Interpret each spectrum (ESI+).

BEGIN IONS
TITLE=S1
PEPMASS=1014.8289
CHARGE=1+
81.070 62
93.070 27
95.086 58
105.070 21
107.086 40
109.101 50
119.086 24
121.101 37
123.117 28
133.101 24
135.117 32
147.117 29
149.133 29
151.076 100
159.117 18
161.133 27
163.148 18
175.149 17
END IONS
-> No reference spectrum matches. No formula scored well. By mass alone: 163.148 C12H19+, 161.133 C12H17+, 159.117 C12H15+, 151.076 C9H11O2+, 149.133 C11H17+, 147.117 C11H15+, 135.117 C10H15+, 133.101 C10H13+, 123.117 C9H15+, 119.086 C9H11+, 109.101 C8H13+, 107.086 C8H11+, 105.070 C8H9+, 95.086 C7H11+, 93.070 C7H9+, 81.070 C6H9+. RT = 607 s CE 30.

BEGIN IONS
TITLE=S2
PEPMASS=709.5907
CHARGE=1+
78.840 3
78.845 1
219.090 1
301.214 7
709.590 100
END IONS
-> C48H78NaO2+; most likely C48H78O2 as [M+Na]+. No structure assigned. This ion alone may not settle the call. RT = 607 s CE 30.
Fragment ions: 709.590 = precursor | 301.214 = C18H30NaO2+

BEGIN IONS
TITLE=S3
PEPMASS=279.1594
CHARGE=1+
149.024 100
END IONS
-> [M+H]+ of C16H22O4; a weak lead is Dibutyl phthalate, CCCCOC(=O)c1ccccc1C(=O)OCCCC or something close to it. Class: Benzene and substituted derivatives. RT = 608 s CE 30.
Ranked candidates for C16H22O4 [M+H]+: Dibutyl phthalate, CCCCOC(=O)c1ccccc1C(=O)OCCCC (0.47) | Diisobutyl phthalate, CC(C)COC(=O)c1ccccc1C(=O)OCC(C)C (0.06) | Octyl hydrogen phthalate, CCCCCCCCOC(=O)c1ccccc1C(=O)O (0.05) | not listed (0.42)
Fragment ions: 149.024 = C8H5O3+

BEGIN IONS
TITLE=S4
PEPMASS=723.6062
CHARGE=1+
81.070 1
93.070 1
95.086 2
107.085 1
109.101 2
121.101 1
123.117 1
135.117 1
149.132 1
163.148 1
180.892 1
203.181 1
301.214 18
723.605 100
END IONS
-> C49H80NaO2+; most likely C49H80O2 as [M+Na]+. No structure assigned. RT = 608 s CE 30.
Fragment ions: 723.605 = precursor | 301.214 = C18H30NaO2+ | 163.148 = C12H19+ | 149.132 = C11H17+ | 135.117 = C10H15+ | 123.117 = C9H15+ | 109.101 = C8H13+ | 107.085 = C8H11+ | 95.086 = C7H11+ | 93.070 = C7H9+ | 81.070 = C6H9+

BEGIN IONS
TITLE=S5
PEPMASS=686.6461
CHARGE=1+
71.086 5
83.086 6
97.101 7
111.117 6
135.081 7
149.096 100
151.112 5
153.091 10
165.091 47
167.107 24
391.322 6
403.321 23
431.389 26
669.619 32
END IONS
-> [M+NH4]+ of C45H80O3; a weak lead is CCCCCCCCCCCCCCCC(=O)Oc1c(C)c(C)c2c(c1C)CCC(C)(CCCC(C)CCCC(C)CCCC(C)C)O2 or something close to it. Class: Prenol lipids. RT = 611 s CE 30.
Ranked candidates for C45H80O3 [M+NH4]+: CCCCCCCCCCCCCCCC(=O)Oc1c(C)c(C)c2c(c1C)CCC(C)(CCCC(C)CCCC(C)CCCC(C)C)O2 (0.68) | CCCCCCCCCCCCCCCCC1(C)CCc2c(C)c(OC(=O)CCCCCCCCCCCCCCC)c(C)c(C)c2O1 (0.10) | not listed (0.22)
Fragment ions: 669.619 = C45H81O3+ | 431.389 = C29H51O2+ | 403.321 = C26H43O3+ | 391.322 = C25H43O3+ | 167.107 = C10H15O2+ | 165.091 = C10H13O2+ | 153.091 = C9H13O2+ | 151.112 = C10H15O+ | 149.096 = C10H13O+ | 135.081 = C9H11O+ | 111.117 = C8H15+ | 97.101 = C7H13+ | 83.086 = C6H11+ | 71.086 = C5H11+

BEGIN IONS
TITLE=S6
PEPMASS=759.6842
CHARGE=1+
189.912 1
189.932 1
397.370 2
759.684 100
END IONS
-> The ion is C47H92NaO5+. This ion alone may not settle the call. RT = 613 s CE 30.

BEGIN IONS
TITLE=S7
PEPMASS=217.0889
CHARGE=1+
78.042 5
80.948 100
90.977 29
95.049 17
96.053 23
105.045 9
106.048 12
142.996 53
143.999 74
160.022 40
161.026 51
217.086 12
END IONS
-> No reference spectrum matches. No formula scored well. Mass differences fit C4H8 to 161.026. By mass alone: 95.049 C6H7O+. RT = 614 s CE 30.

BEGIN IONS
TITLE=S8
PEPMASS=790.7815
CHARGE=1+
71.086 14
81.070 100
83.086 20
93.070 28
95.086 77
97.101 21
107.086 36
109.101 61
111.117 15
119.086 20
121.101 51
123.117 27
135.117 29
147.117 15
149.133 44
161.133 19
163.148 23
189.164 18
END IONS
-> Ion formula probably C55H100NO+. RT = 614 s CE 30.
Fragment ions: 189.164 = C14H21+ | 163.148 = C12H19+ | 161.133 = C12H17+ | 149.133 = C11H17+ | 147.117 = C11H15+ | 135.117 = C10H15+ | 123.117 = C9H15+ | 119.086 = C9H11+ | 111.117 = C8H15+ | 109.101 = C8H13+ | 107.086 = C8H11+ | 97.101 = C7H13+ | 95.086 = C7H11+ | 93.070 = C7H9+ | 83.086 = C6H11+ | 81.070 = C6H9+ | 71.086 = C5H11+

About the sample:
Source: Arabidopsis thaliana
Acquired on: Thermo Q Exactive HF hybrid Orbitrap
This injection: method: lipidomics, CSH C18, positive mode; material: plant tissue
Study: Arabidopsis Nit1 knockout metabolomics
Accession: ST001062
